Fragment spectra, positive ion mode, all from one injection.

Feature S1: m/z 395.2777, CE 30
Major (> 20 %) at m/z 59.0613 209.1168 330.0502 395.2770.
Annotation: Composition C21H40NaO5+; not identified further. Another ion of the same compound would help confirm this. Retention 87 s.

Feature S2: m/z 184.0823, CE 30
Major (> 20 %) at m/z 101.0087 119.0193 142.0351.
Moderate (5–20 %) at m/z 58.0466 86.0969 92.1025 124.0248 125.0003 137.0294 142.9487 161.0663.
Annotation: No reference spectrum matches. No confident formula. Neutral losses: C3H6 to 142.0351. Retention 87 s.

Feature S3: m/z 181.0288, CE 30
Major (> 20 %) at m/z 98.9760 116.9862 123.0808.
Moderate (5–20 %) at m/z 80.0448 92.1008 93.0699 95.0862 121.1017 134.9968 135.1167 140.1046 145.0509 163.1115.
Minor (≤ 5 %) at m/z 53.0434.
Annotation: Likely calcium adduct ion: CaC6H9N2O2+. Estimated probability 0.53. The spectrum may be mixed. Retention 89 s.

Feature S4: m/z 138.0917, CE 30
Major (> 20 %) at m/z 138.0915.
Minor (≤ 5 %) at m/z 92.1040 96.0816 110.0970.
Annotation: Composition C8H12NO+; not identified further. A better scan would help confirm this. Estimated probability 0.96. Retention 90 s.
Assigned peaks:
- m/z 138.0915 C8H12NO+ (precursor)
- m/z 110.0970 C7H12N+ (CO lost)
- m/z 96.0816 C6H10N+ (C2H2O lost)

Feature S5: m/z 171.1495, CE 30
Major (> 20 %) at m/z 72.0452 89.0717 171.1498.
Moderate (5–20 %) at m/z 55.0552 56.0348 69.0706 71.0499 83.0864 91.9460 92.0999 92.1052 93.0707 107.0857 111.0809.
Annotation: Tentatively 3-Cyclohexyl-1,1-dimethylurea, CN(C)C(=O)NC1CCCCC1 (C9H18N2O, [M+H]+). Estimated probability 0.62. The spectrum may be mixed. Retention 90 s.
Chance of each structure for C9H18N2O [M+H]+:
- 62% 3-Cyclohexyl-1,1-dimethylurea, CN(C)C(=O)NC1CCCCC1
- 38% not listed
Assigned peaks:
- m/z 171.1498 C9H19N2O+ (precursor)
- m/z 111.0809 C7H11O+ (C2H8N2 lost)
- m/z 107.0857 C8H11+ (CH8N2O lost)
- m/z 93.0707 C7H9+ (C2H10N2O lost)
- m/z 89.0717 C3H9N2O+ (C6H10 lost)
- m/z 83.0864 C6H11+ (C3H8N2O lost)
- m/z 72.0452 C3H6NO+ (C6H13N lost)
- m/z 71.0499 C4H7O+ (C5H12N2 lost)
- m/z 69.0706 C5H9+ (C4H10N2O lost)
- m/z 55.0552 C4H7+ (C5H12N2O lost)

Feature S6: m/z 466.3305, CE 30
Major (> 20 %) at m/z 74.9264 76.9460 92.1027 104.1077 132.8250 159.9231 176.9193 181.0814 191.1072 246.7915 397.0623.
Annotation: Composition C23H49NO6P+; not identified further. A better scan would help confirm this. Some main peaks are unassigned, so the spectrum may be mixed. Retention 90 s.

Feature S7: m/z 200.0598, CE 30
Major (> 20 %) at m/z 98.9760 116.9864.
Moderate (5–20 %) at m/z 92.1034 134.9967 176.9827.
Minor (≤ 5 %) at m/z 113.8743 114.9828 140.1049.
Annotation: Likely calcium adduct ion: CaC7H14NO3+. Estimated probability 0.78. Retention 91 s.

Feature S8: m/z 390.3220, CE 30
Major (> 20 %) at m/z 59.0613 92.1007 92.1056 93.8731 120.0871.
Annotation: Composition C21H44NO5+; not identified further. A better scan would help confirm this. Some main peaks are unassigned, so the spectrum may be mixed. Retention 91 s.

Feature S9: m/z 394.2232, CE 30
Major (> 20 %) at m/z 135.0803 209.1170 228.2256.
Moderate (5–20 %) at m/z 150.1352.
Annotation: Composition C21H32NO6+; not identified further. A better scan would help confirm this. Retention 91 s.

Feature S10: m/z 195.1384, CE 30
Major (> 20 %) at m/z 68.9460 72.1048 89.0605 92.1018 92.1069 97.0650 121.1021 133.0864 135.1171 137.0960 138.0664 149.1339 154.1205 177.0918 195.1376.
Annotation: Composition C12H19O2+; not identified further. A better scan would help confirm this. The spectrum may be mixed. Retention 92 s.

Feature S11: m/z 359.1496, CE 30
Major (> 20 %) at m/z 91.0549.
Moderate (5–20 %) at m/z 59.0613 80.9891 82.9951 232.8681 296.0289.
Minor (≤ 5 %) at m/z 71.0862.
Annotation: Tentative composition C20H23O6+. A better scan would help confirm this. Estimated probability 0.74. Retention 92 s.
Assigned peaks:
- m/z 91.0549 C7H7+
- m/z 71.0862 C5H11+

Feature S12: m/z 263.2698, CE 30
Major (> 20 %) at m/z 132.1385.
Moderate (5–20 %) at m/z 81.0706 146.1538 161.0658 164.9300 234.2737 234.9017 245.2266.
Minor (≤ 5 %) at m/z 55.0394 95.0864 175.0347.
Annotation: Tentative composition C14H35N2O2+. A better scan would help confirm this. Estimated probability 0.82. Retention 92 s.
Assigned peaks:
- m/z 132.1385 C7H18NO+ (C7H17NO lost)
- m/z 95.0864 C7H11+ (C7H24N2O2 lost)
- m/z 81.0706 C6H9+ (C8H26N2O2 lost)

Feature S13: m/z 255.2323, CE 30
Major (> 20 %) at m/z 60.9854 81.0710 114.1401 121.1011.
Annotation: Tentative composition C16H31O2+. Estimated probability 0.68. The spectrum may be mixed. Retention 93 s.
Chance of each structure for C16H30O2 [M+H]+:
- 30% 8Z-Tetradecenyl acetate, CCCCCC=CCCCCCCCOC(C)=O
- 4% 5,8-diethyldodec-6-yne-5,8-diol, CCCCC(O)(C#CC(O)(CC)CCCC)CC
- 66% not listed
Assigned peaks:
- m/z 121.1011 C9H13+ (C7H18O2 lost)
- m/z 81.0710 C6H9+ (C10H22O2 lost)

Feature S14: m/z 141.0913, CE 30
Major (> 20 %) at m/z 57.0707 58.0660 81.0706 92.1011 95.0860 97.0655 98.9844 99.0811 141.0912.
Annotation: Composition C8H13O2+; not identified further. Estimated probability 0.99. The spectrum may be mixed. Retention 93 s.
Assigned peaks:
- m/z 141.0912 C8H13O2+ (precursor)
- m/z 99.0811 C6H11O+ (C2H2O lost)
- m/z 97.0655 C6H9O+ (C2H4O lost)
- m/z 95.0860 C7H11+ (CH2O2 lost)
- m/z 81.0706 C6H9+ (C2H4O2 lost)
- m/z 57.0707 C4H9+ (C4H4O2 lost)

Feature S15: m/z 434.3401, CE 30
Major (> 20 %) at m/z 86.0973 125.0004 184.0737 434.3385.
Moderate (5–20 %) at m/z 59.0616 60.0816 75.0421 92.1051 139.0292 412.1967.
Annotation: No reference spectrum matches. Tentative formulas, best first: C23H49NO4P+ (59% of fragment height). Small ions: 86.0973 C5H12N+, 60.0816 C3H10N+. Retention 94 s.

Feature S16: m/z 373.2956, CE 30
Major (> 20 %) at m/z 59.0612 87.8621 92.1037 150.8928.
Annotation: Composition C21H41O5+; not identified further. A better scan would help confirm this. Some main peaks are unassigned, so the spectrum may be mixed. The spectrum may be mixed. Retention 95 s.

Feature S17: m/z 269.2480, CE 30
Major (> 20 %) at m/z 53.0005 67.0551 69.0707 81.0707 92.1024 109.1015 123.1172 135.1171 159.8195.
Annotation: Tentative composition C17H33O2+. Estimated probability 0.71. The spectrum may be mixed. Retention 95 s.
Assigned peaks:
- m/z 135.1171 C10H15+ (C7H18O2 lost)
- m/z 123.1172 C9H15+ (C8H18O2 lost)
- m/z 109.1015 C8H13+ (C9H20O2 lost)
- m/z 81.0707 C6H9+ (C11H24O2 lost)
- m/z 69.0707 C5H9+
- m/z 67.0551 C5H7+

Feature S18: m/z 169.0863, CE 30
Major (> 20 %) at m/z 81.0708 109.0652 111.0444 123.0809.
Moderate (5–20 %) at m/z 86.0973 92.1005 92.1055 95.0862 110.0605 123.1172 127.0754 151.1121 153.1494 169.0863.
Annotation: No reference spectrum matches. No confident formula. Neutral losses: CH2O2 to 123.0809, C2H4O2 to 109.0652, C2H2O3 to 95.0862. Small ions: 95.0862 C7H11+, 81.0708 C6H9+. Retention 95 s.

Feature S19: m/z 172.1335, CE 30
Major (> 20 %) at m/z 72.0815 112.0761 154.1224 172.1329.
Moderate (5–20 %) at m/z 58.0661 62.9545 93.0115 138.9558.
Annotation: Composition C9H18NO2+; not identified further. A better scan would help confirm this. Retention 96 s.

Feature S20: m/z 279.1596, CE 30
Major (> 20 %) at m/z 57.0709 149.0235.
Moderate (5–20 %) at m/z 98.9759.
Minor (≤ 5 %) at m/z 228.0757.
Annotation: [M+H]+ of C16H22O4; a weak lead is Diisobutyl phthalate, CC(C)COC(=O)c1ccccc1C(=O)OCC(C)C or something close to it. Likely class: Benzene and substituted derivatives. Estimated probability 0.52. Retention 96 s.
Chance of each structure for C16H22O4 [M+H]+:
- 30% Dibutyl phthalate, CCCCOC(=O)c1ccccc1C(=O)OCCCC
- 15% Diisobutyl phthalate, CC(C)COC(=O)c1ccccc1C(=O)OCC(C)C
- 6% MEHP, CCCCC(CC)COC(=O)c1ccccc1C(=O)O
- 4% Octyl hydrogen phthalate, CCCCCCCCOC(=O)c1ccccc1C(=O)O
- 45% not listed
Assigned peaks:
- m/z 149.0235 C8H5O3+ (C8H18O lost)
- m/z 57.0709 C4H9+

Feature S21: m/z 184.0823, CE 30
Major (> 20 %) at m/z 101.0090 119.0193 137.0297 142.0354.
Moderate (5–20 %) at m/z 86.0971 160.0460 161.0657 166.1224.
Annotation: Likely magnesium adduct ion: MgC7H14NO3+. Estimated probability 0.67. Retention 96 s.

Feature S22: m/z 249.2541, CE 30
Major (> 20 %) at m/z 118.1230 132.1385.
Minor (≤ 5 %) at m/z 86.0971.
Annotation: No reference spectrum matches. No confident formula. Small ions: 132.1385 C7H18NO+, 118.1230 C6H16NO+. Retention 97 s.

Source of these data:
Organism or sample type: Homo sapiens
Acquired on: Thermo Q Exactive Orbitrap
This injection: extract: methanol; strain: A375; method: positive ion mode, C18 reversed phase; material: melanoma cells; chromatography: Reversed phase; Phenomenex Kinetex C18 (30 x 2.1mm,1.7 um)
Title: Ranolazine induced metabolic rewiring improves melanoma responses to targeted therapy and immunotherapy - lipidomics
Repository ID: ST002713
